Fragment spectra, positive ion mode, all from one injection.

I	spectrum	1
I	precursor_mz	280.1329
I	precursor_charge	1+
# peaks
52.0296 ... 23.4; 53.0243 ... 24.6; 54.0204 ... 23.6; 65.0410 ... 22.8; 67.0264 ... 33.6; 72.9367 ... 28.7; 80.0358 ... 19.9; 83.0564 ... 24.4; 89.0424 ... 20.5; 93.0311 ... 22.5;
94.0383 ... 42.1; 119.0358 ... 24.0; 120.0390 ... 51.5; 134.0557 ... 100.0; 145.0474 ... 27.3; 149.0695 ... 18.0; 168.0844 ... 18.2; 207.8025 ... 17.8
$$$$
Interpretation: No formula scored well. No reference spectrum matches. RT = 41 s

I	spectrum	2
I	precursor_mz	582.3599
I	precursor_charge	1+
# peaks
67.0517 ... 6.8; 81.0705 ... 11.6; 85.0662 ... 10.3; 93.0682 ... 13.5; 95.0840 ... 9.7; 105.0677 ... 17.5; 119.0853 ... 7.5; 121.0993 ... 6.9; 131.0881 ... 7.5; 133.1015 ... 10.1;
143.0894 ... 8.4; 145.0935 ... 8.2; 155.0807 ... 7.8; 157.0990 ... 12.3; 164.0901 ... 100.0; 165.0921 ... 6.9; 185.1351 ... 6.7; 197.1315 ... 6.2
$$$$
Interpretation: Small ions: 133.1015 C10H13+, 119.0853 C9H11+, 81.0705 C6H9+. No formula scored well. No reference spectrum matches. RT = 105 s

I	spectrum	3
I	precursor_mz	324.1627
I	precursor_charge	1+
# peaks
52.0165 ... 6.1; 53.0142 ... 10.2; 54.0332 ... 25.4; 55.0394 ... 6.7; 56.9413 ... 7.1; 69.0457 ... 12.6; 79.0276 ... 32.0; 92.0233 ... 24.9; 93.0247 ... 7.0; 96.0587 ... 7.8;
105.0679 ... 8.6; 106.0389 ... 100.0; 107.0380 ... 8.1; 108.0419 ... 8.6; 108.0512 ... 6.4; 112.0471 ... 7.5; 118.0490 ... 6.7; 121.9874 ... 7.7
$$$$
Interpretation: Small ions: 118.0490 C4H8NO3+, 69.0457 C3H5N2+, 54.0332 C3H4N+, 53.0142 C2HN2+, 52.0165 C3H2N+. No formula scored well. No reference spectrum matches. RT = 55 s

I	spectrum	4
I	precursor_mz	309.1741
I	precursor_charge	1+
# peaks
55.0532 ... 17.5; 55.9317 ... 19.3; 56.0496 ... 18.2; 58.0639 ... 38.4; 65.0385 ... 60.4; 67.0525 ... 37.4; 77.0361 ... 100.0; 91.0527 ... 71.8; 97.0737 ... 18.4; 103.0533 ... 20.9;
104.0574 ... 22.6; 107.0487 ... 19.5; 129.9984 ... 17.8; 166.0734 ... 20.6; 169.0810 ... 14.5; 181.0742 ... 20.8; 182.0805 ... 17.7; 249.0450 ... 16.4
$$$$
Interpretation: Small ions: 65.0385 C5H5+, 58.0639 C3H8N+, 56.0496 C3H6N+, 55.0532 C4H7+. No formula scored well. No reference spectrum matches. RT = 89 s

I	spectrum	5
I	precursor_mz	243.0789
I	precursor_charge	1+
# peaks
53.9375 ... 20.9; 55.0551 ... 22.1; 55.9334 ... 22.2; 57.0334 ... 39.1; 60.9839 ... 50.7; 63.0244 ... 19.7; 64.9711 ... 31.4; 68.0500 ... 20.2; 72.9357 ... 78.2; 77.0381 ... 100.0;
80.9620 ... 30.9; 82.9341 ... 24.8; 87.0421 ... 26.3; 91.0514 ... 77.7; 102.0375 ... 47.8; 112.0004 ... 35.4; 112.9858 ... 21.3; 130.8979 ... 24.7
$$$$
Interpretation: Small ions: 87.0421 C4H7O2+, 68.0500 C4H6N+, 57.0334 C3H5O+, 55.0551 C4H7+. No formula scored well. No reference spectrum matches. RT = 43 s

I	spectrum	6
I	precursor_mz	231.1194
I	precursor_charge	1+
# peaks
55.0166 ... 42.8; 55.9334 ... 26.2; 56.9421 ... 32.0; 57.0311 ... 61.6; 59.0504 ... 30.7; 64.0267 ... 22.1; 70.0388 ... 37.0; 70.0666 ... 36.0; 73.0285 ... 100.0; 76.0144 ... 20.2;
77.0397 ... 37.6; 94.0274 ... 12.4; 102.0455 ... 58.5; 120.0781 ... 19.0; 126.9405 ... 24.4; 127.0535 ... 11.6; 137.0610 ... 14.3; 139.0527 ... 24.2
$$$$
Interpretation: Small ions: 59.0504 C3H7O+, 55.0166 C3H3O+. No formula scored well. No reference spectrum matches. RT = 74 s

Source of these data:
Source: Antarctic bacteria
MS platform: Agilent QTOF
Medium: CGA
Project: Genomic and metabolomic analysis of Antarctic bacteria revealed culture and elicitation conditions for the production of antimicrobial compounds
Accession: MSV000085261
